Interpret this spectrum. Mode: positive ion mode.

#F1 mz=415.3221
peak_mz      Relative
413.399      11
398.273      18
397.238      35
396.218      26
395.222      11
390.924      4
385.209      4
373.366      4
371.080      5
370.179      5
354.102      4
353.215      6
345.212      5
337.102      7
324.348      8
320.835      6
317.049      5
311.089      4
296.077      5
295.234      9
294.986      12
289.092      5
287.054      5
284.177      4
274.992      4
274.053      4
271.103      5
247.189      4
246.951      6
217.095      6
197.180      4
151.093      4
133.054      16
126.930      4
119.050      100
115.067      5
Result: Tentative composition C27H43O3+. Some main peaks are unassigned, so the spectrum may be mixed. Retention time: 534 s.

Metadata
Organism: Fungi
Acquired on: amaZon X
Preparation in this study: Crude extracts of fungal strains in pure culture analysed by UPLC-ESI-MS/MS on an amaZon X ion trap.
Method: UPLC-ESI-MS/MS, amaZon X
Material: crude extract of pure fungal culture
Setting: root endosphere isolate
Study: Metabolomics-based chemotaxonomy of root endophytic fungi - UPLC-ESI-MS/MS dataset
